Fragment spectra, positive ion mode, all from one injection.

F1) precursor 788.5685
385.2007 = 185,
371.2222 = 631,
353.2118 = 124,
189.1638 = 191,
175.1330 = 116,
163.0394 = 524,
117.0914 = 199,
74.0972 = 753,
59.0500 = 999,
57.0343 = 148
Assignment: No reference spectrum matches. No formula scored well. By mass alone: 117.0914 C6H13O2+, 74.0972 C4H12N+. Retention time: 12.7 min.

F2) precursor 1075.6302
403.1865 = 151,
385.1765 = 999 C21H25N2O5+,
240.1356 = 238 C11H18N3O3+,
232.0965 = 179 C11H12N4O2+•,
217.9524 = 139,
154.0865 = 547 C8H12NO2+,
148.0972 = 240 C6H14NO3+,
126.0919 = 289 C7H12NO+,
102.0919 = 391 C5H12NO+,
84.0814 = 257 C5H10N+
Assignment: [M+NH4]+ of C53H83N7O15; a weak lead is C=C1C(=O)NC(C)C(=O)N(C)C(C)C(=O)NC(C(OC(=O)C(NC(=O)CC)C(OC(C)(C)C)C(C)C)C(C)C)C(=O)N(C)C(C(C)OC)C(=O)OC(C(C)C)C(NC(C)=O)C(=O)OC(Cc2ccccc2)C(=O)N1C or something close to it. Confidence 0.52. Retention time: 12.4 min.
Chance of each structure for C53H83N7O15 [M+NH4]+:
- 35% C=C1C(=O)NC(C)C(=O)N(C)C(C)C(=O)NC(C(OC(=O)C(NC(=O)CC)C(OC(C)(C)C)C(C)C)C(C)C)C(=O)N(C)C(C(C)OC)C(=O)OC(C(C)C)C(NC(C)=O)C(=O)OC(Cc2ccccc2)C(=O)N1C
- 65% something else

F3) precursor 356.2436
303.3315 = 78,
253.0040 = 54,
218.1316 = 317,
74.0971 = 999 C4H12N+,
57.0706 = 111 C4H9+
Assignment: C19H34NO5+; most likely C19H33NO5 as [M+H]+. No structure assigned. Confidence 0.71. Retention time: 12.9 min.

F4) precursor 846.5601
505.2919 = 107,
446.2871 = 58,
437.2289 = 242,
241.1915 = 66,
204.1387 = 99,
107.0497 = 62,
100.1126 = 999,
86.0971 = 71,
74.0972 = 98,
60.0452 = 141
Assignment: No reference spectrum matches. No formula scored well. By mass alone: 107.0497 C7H7O+, 100.1126 C6H14N+, 86.0971 C5H12N+, 74.0972 C4H12N+. Retention time: 12.4 min.

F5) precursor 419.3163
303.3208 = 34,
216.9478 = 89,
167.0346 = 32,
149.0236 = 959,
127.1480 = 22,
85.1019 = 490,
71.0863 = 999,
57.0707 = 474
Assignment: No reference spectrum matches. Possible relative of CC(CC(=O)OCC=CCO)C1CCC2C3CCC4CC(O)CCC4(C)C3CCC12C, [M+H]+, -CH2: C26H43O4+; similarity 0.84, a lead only. Candidate ion formulas, none certain: C26H43O4+ (62% of fragment height). The first would be C26H42O4 as [M+H]+. Under C26H43O4+: fragment formulas: 149.0236 C8H5O3+, 85.1019 C6H13+, 71.0863 C5H11+, 57.0707 C4H9+. Retention time: 12.5 min.

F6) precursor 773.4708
550.3105 = 58,
505.2906 = 105 C24H43NO10+•,
437.2296 = 207 C22H33N2O7+,
204.1388 = 108 C13H18NO+,
136.0757 = 60 C8H10NO+,
117.0916 = 73 C6H13O2+,
100.1127 = 999 C6H14N+,
86.0971 = 72 C5H12N+,
60.0452 = 137 C2H6NO+,
59.0499 = 250 C3H7O+
Assignment: Best ion formula, uncertain: C41H65N4O10+. Confidence 0.59. Retention time: 12.7 min.
Chance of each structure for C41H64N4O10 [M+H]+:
- 11% Cymodepsipeptide, CC(C)=CCOc1ccc(CC2NC(=O)C(CC(C)C)OC(=O)C(C(C)C)OC(=O)C(CO)NC(=O)C(CC(C)C)NC(=O)C(CC(C)C)N(C)C2=O)cc1
- 89% something else

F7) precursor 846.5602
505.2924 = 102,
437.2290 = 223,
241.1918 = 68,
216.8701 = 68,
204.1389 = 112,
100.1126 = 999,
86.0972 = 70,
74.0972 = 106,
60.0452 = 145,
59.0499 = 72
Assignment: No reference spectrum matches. No formula scored well. By mass alone: 100.1126 C6H14N+, 86.0972 C5H12N+, 74.0972 C4H12N+. Retention time: 12.7 min.

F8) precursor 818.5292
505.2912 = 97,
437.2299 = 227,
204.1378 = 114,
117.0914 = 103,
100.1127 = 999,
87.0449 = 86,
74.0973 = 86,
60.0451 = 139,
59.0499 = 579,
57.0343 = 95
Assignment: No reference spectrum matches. No formula scored well. By mass alone: 117.0914 C6H13O2+, 100.1127 C6H14N+. Retention time: 12.5 min.

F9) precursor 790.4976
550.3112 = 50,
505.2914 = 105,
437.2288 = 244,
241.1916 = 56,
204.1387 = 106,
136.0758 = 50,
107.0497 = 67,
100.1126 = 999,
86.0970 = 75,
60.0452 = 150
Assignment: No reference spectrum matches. No formula scored well. By mass alone: 136.0758 C8H10NO+, 107.0497 C7H7O+, 100.1126 C6H14N+, 86.0970 C5H12N+. Retention time: 12.4 min.

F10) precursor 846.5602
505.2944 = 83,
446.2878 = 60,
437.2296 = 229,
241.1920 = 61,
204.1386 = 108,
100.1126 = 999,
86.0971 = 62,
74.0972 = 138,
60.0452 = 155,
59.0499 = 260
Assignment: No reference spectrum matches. No formula scored well. By mass alone: 100.1126 C6H14N+, 86.0971 C5H12N+. Retention time: 12.9 min.

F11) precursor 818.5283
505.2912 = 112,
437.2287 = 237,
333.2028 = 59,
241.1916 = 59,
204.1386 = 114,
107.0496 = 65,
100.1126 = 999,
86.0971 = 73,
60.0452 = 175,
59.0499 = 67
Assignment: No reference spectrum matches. No formula scored well. By mass alone: 107.0496 C7H7O+, 100.1126 C6H14N+, 86.0971 C5H12N+. Retention time: 12.3 min.

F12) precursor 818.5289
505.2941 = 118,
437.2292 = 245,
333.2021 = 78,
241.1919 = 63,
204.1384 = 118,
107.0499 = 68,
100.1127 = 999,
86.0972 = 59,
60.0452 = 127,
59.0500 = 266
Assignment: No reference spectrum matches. No formula scored well. By mass alone: 107.0499 C7H7O+, 100.1127 C6H14N+, 86.0972 C5H12N+. Retention time: 12.4 min.

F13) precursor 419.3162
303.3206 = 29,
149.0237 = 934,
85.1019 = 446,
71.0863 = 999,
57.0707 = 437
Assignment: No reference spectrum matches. Candidate ion formulas, none certain: C26H43O4+ (73% of fragment height). The first would be C26H42O4 as [M+H]+. Under C26H43O4+: main product ions: 149.0237 C8H5O3+, 85.1019 C6H13+, 71.0863 C5H11+, 57.0707 C4H9+. Retention time: 12.4 min.

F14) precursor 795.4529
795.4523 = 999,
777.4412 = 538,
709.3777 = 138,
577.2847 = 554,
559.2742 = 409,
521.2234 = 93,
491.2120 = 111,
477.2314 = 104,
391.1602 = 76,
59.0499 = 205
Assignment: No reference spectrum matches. No formula scored well. Retention time: 12.5 min.

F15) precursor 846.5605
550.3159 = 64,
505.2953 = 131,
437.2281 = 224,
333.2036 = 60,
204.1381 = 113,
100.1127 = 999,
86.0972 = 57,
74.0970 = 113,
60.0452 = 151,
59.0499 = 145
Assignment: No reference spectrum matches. No formula scored well. By mass alone: 100.1127 C6H14N+, 86.0972 C5H12N+, 74.0970 C4H12N+. Retention time: 12.9 min.

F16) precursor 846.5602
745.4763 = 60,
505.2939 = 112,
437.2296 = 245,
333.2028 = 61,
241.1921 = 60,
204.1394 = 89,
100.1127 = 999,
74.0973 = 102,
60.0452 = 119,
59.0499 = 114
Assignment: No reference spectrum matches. No formula scored well. By mass alone: 100.1127 C6H14N+. Retention time: 12.8 min.

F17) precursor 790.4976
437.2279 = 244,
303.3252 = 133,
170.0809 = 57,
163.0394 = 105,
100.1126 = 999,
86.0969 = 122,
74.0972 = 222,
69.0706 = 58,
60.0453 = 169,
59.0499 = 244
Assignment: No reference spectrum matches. No formula scored well. By mass alone: 100.1126 C6H14N+, 86.0969 C5H12N+, 74.0972 C4H12N+. Retention time: 12.7 min.

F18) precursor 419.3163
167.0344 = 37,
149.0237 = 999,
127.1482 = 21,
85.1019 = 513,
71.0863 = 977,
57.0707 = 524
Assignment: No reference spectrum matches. No formula scored well. By mass alone: 149.0237 C8H5O3+, 85.1019 C6H13+, 71.0863 C5H11+. Retention time: 12.8 min.

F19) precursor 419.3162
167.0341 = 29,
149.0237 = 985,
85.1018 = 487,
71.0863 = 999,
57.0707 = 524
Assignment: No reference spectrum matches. No formula scored well. By mass alone: 149.0237 C8H5O3+, 85.1018 C6H13+, 71.0863 C5H11+. Retention time: 12.7 min.

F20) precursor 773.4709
437.2305 = 199 C22H33N2O7+,
204.1383 = 127 C13H18NO+,
163.0394 = 87 C9H7O3+,
117.0915 = 88 C6H13O2+,
107.0500 = 90 C7H7O+,
100.1127 = 999 C6H14N+,
86.0974 = 82 C5H12N+,
74.0970 = 98 C4H12N+,
60.0452 = 165 C2H6NO+,
59.0499 = 515 C3H7O+
Assignment: Best ion formula, uncertain: C41H65N4O10+. Confidence 0.59. Retention time: 12.9 min.
Chance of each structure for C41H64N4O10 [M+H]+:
- 10% Cymodepsipeptide, CC(C)=CCOc1ccc(CC2NC(=O)C(CC(C)C)OC(=O)C(C(C)C)OC(=O)C(CO)NC(=O)C(CC(C)C)NC(=O)C(CC(C)C)N(C)C2=O)cc1
- 90% something else

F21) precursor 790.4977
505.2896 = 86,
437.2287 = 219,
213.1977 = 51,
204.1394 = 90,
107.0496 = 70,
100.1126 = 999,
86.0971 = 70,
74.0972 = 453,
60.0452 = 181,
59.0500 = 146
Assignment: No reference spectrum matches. No formula scored well. By mass alone: 107.0496 C7H7O+, 100.1126 C6H14N+, 86.0971 C5H12N+, 74.0972 C4H12N+. Retention time: 12.6 min.

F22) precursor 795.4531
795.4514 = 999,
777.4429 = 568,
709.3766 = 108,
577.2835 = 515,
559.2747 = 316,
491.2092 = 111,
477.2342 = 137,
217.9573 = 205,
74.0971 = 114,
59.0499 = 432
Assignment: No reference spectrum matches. No formula scored well. Mass differences fit H2O to 777.4429. By mass alone: 74.0971 C4H12N+. Retention time: 12.6 min.

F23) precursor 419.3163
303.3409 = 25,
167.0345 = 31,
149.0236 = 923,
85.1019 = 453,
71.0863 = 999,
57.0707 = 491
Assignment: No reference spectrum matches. No formula scored well. By mass alone: 149.0236 C8H5O3+, 85.1019 C6H13+, 71.0863 C5H11+. Retention time: 12.6 min.

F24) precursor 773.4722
550.3140 = 55 C28H44N3O8+,
505.2920 = 81 C27H41N2O7+,
437.2288 = 216 C22H33N2O7+,
204.1388 = 98 C13H18NO+,
107.0496 = 63 C7H7O+,
100.1126 = 999 C6H14N+,
86.0971 = 73 C5H12N+,
60.0452 = 171 C2H6NO+,
59.0499 = 79 C3H7O+,
58.0659 = 48 C3H8N+
Assignment: Best ion formula, uncertain: C41H65N4O10+. Confidence 0.59. Retention time: 12.5 min.
Chance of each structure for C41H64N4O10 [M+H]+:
- 11% Cymodepsipeptide, CC(C)=CCOc1ccc(CC2NC(=O)C(CC(C)C)OC(=O)C(C(C)C)OC(=O)C(CO)NC(=O)C(CC(C)C)NC(=O)C(CC(C)C)N(C)C2=O)cc1
- 89% something else

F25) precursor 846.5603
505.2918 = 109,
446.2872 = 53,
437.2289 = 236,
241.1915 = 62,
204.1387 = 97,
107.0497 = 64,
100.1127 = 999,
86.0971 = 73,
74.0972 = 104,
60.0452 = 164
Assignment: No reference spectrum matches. No formula scored well. By mass alone: 107.0497 C7H7O+, 100.1127 C6H14N+, 86.0971 C5H12N+. Retention time: 12.5 min.

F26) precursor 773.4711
505.2935 = 72 C27H41N2O7+,
437.2288 = 178 C22H33N2O7+,
204.1386 = 108 C13H18NO+,
136.0759 = 53 C8H10NO+,
107.0496 = 79 C7H7O+,
100.1127 = 999 C6H14N+,
86.0971 = 73 C5H12N+,
60.0452 = 168 C2H6NO+,
59.0499 = 165 C3H7O+,
58.0659 = 52 C3H8N+
Assignment: Best ion formula, uncertain: C41H65N4O10+. Confidence 0.59. Retention time: 12.6 min.
Chance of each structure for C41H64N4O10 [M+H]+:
- 11% Cymodepsipeptide, CC(C)=CCOc1ccc(CC2NC(=O)C(CC(C)C)OC(=O)C(C(C)C)OC(=O)C(CO)NC(=O)C(CC(C)C)NC(=O)C(CC(C)C)N(C)C2=O)cc1
- 89% something else

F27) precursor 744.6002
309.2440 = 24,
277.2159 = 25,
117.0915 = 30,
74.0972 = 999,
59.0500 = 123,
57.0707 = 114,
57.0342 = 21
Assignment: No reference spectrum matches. Candidate ion formulas, none certain: C42H82NO9+ (57% of fragment height). The first would be C42H81NO9 as [M+H]+. Under C42H82NO9+: peaks explained: 74.0972 C4H12N+, 59.0500 C3H7O+, 57.0707 C4H9+. Retention time: 12.9 min.

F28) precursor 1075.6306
1002.5309 = 180,
385.1759 = 999 C19H23N5O4+•,
240.1354 = 260 C11H18N3O3+,
232.0971 = 225 C13H14NO3+,
154.0864 = 525 C8H12NO2+,
148.0971 = 263 C6H14NO3+,
127.0869 = 183 C6H11N2O+,
126.0919 = 333 C7H12NO+,
102.0918 = 362 C5H12NO+,
84.0814 = 257 C5H10N+
Assignment: [M+NH4]+ of C53H83N7O15; a weak lead is C=C1C(=O)NC(C)C(=O)N(C)C(C)C(=O)NC(C(OC(=O)C(NC(=O)CC)C(OC(C)(C)C)C(C)C)C(C)C)C(=O)N(C)C(C(C)OC)C(=O)OC(C(C)C)C(NC(C)=O)C(=O)OC(Cc2ccccc2)C(=O)N1C or something close to it. Confidence 0.52. Retention time: 12.5 min.
Chance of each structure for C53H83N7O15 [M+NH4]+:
- 35% C=C1C(=O)NC(C)C(=O)N(C)C(C)C(=O)NC(C(OC(=O)C(NC(=O)CC)C(OC(C)(C)C)C(C)C)C(C)C)C(=O)N(C)C(C(C)OC)C(=O)OC(C(C)C)C(NC(C)=O)C(=O)OC(Cc2ccccc2)C(=O)N1C
- 65% something else

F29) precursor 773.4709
550.3137 = 50 C28H44N3O8+,
505.2919 = 80 C27H41N2O7+,
437.2291 = 203 C22H33N2O7+,
333.2024 = 44 C15H29N2O6+,
204.1388 = 110 C13H18NO+,
136.0761 = 55 C8H10NO+,
107.0497 = 68 C7H7O+,
100.1127 = 999 C6H14N+,
86.0971 = 71 C5H12N+,
60.0452 = 162 C2H6NO+
Assignment: Best ion formula, uncertain: C41H65N4O10+. Confidence 0.59. Retention time: 12.4 min.
Chance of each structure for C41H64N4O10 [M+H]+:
- 11% Cymodepsipeptide, CC(C)=CCOc1ccc(CC2NC(=O)C(CC(C)C)OC(=O)C(C(C)C)OC(=O)C(CO)NC(=O)C(CC(C)C)NC(=O)C(CC(C)C)N(C)C2=O)cc1
- 89% something else

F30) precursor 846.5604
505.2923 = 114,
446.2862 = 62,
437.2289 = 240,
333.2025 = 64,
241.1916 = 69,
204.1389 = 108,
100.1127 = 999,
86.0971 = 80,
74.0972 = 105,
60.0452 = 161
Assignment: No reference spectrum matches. No formula scored well. By mass alone: 100.1127 C6H14N+, 86.0971 C5H12N+, 74.0972 C4H12N+. Retention time: 12.6 min.

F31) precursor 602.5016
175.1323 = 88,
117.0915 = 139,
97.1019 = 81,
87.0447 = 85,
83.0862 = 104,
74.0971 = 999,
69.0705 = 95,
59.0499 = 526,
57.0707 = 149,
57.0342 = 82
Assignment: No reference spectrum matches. No formula scored well. By mass alone: 117.0915 C6H13O2+, 97.1019 C7H13+, 87.0447 C4H7O2+, 83.0862 C6H11+, 74.0971 C4H12N+, 69.0705 C5H9+, 57.0342 C3H5O+. Retention time: 12.7 min.

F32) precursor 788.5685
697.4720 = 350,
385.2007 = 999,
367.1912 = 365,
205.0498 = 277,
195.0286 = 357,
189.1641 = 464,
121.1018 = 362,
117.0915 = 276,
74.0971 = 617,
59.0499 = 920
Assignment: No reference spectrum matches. No formula scored well. By mass alone: 121.1018 C9H13+, 117.0915 C6H13O2+, 74.0971 C4H12N+. Retention time: 12.9 min.

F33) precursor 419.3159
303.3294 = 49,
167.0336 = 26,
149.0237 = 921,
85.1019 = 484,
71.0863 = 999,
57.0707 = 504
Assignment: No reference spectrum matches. No formula scored well. By mass alone: 149.0237 C8H5O3+, 85.1019 C6H13+, 71.0863 C5H11+. Retention time: 12.3 min.

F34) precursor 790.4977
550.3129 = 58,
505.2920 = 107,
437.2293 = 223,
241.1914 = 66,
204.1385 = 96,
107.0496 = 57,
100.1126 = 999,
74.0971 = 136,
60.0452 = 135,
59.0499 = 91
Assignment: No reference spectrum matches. No formula scored well. By mass alone: 107.0496 C7H7O+, 100.1126 C6H14N+, 74.0971 C4H12N+. Retention time: 12.5 min.

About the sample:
MS platform: Q Exactive HF
Sample metadata: run type: standard; material: PAINS compound standards
Data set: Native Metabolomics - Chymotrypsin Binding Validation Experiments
